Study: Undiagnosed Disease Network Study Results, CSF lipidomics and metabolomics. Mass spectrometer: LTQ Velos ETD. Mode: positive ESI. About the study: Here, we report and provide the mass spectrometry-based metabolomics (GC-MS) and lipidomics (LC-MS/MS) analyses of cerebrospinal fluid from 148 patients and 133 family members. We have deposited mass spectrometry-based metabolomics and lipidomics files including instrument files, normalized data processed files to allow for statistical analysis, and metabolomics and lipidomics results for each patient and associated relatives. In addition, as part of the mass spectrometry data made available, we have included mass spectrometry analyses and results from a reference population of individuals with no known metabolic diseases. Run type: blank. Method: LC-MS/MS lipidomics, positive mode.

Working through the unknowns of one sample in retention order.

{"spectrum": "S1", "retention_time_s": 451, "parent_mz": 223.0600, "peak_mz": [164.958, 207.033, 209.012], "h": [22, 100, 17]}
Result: Probably not a sample metabolite as such: magnesium adduct ion, MgC5H15N2O4S+.

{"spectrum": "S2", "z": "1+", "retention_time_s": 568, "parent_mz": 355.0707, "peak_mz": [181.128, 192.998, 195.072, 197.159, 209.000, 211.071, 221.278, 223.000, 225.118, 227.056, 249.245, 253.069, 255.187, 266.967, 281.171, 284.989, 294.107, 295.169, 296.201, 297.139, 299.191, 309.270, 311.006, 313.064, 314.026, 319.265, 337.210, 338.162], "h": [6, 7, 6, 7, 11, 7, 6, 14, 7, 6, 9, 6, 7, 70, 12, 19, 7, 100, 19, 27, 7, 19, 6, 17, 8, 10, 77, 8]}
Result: Likely siloxane background ion. A better scan would help confirm this.

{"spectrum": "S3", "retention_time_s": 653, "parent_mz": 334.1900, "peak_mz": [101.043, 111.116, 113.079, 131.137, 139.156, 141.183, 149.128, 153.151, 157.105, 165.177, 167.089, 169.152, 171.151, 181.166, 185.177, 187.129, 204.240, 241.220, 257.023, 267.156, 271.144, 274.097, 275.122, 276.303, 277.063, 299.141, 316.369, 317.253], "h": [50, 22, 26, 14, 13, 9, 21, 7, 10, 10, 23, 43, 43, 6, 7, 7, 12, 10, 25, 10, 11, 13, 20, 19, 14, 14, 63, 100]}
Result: Low-mass fragments fit 149.128 C6H17N2O2+, 111.116 C8H15+. No formula scored well. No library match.

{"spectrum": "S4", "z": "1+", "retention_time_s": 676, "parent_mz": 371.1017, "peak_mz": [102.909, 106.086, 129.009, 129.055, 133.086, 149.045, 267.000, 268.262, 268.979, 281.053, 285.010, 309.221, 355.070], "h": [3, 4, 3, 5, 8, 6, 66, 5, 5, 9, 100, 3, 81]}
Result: Likely siloxane background ion. A better scan would help confirm this.

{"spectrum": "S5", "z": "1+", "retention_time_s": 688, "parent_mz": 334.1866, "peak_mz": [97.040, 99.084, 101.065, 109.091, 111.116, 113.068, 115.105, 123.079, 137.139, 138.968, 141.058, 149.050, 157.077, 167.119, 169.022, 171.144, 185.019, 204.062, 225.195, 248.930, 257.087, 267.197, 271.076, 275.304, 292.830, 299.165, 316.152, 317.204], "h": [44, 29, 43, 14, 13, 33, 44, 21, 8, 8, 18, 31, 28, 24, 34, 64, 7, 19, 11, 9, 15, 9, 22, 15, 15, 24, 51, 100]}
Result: Low-mass fragments fit 167.119 C9H15N2O+, 111.116 C8H15+, 97.040 C4H5N2O+. No formula scored well. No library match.

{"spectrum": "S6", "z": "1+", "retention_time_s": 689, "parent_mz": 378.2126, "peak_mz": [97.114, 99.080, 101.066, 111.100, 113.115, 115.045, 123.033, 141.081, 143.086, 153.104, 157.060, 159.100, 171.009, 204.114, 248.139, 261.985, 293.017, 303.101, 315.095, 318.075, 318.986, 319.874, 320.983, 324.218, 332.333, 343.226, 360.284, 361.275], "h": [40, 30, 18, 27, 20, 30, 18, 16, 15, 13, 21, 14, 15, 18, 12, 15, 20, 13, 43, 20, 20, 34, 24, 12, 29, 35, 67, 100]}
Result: Low-mass fragments fit 153.104 C8H13N2O+, 143.086 C11H11+. No formula scored well. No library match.

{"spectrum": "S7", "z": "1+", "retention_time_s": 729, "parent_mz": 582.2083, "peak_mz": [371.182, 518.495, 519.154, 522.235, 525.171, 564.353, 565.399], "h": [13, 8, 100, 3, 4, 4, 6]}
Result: Likely siloxane background ion. A better scan would help confirm this.

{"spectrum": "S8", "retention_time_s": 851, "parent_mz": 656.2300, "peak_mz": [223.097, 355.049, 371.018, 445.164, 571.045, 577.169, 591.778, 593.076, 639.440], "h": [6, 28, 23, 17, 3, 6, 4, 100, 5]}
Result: Likely siloxane background ion. A better scan would help confirm this.

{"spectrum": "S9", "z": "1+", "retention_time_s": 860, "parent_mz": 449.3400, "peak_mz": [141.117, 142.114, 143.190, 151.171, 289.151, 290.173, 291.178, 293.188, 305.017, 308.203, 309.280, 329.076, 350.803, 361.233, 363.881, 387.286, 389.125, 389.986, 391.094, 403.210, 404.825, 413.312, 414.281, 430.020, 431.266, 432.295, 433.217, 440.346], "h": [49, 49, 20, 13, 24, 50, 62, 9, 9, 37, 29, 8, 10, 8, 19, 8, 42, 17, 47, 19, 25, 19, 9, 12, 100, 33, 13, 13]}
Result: Ion formula probably C26H45N2O4+. A better scan would help confirm this. Some main peaks are unassigned, so the spectrum may be mixed.

{"spectrum": "S10", "z": "1+", "retention_time_s": 903, "parent_mz": 413.2669, "peak_mz": [170.990, 189.016, 223.123, 227.080, 255.098, 267.220, 269.265, 283.190, 297.103, 301.141, 302.129, 325.170, 339.186, 353.103, 354.293, 355.246, 367.154, 377.282, 395.097, 396.226, 413.265], "h": [1, 1, 1, 1, 1, 1, 1, 2, 1, 14, 2, 2, 1, 2, 1, 1, 1, 1, 4, 1, 100], "annotation": ["", "C8H6NaO4+", "", "", "C14H16NaO3+", "", "", "", "", "C16H22NaO4+", "", "", "", "", "", "", "", "", "", "", "C24H38NaO4+ (precursor)"]}
Result: Tentatively Diisooctyl phthalate, CC(C)CCCCCOC(=O)c1ccccc1C(=O)OCCCCCC(C)C or a related isomer (C24H38O4, [M+Na]+). Class: Benzene and substituted derivatives.
Candidates for C24H38O4 [M+Na]+, with the chance of each: Dioctyl Phthalate, CCCCCCCCOC(=O)c1ccccc1C(=O)OCCCCCCCC, p=0.30; Diisooctyl phthalate, CC(C)CCCCCOC(=O)c1ccccc1C(=O)OCCCCCC(C)C, p=0.04; not listed, p=0.66

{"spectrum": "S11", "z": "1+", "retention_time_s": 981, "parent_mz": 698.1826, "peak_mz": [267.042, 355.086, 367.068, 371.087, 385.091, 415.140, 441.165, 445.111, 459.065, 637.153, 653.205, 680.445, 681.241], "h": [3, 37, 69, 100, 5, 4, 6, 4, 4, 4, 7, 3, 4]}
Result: Likely siloxane background ion. A better scan would help confirm this.

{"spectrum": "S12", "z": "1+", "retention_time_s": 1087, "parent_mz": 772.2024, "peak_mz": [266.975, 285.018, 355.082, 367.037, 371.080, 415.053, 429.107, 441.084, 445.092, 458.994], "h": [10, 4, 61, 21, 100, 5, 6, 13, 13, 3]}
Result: Likely siloxane background ion. A better scan would help confirm this.

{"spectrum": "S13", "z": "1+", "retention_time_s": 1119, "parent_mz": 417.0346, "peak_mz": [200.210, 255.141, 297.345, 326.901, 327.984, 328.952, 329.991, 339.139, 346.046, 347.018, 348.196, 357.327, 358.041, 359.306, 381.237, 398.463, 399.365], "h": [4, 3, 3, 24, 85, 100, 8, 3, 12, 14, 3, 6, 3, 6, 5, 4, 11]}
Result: Likely inorganic or metal-containing ion. A better scan would help confirm this.

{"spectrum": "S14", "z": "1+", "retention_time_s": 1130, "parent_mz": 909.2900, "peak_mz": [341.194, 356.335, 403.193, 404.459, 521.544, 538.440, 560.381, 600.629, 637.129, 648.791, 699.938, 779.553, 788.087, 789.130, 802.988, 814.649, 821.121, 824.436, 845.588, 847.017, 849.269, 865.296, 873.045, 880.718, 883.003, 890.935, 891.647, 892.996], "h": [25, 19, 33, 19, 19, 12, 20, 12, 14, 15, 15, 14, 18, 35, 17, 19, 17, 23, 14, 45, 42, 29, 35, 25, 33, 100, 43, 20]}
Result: Neutral losses: CO2 to 865.296, C2H4O2 to 849.269. No formula scored well. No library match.

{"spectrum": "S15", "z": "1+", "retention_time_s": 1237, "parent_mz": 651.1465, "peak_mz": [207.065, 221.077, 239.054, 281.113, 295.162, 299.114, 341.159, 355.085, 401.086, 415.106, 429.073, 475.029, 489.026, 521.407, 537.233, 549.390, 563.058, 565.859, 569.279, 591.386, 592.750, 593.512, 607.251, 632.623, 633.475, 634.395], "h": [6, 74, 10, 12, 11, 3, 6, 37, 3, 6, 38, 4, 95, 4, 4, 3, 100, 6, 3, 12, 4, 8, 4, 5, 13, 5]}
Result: Likely siloxane background ion. A better scan would help confirm this.

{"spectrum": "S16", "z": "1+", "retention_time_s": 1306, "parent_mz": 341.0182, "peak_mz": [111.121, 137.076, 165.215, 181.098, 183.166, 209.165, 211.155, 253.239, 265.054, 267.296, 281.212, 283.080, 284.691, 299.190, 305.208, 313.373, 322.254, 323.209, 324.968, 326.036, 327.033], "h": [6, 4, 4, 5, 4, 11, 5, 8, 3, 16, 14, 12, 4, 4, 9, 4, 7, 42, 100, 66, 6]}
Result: Likely inorganic or metal-containing ion. A better scan would help confirm this.

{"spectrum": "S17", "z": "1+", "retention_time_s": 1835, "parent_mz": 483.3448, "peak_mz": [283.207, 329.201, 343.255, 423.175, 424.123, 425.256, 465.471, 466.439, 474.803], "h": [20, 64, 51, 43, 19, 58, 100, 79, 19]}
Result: Ion formula probably C29H48NaO4+. This ion alone may not settle the call.
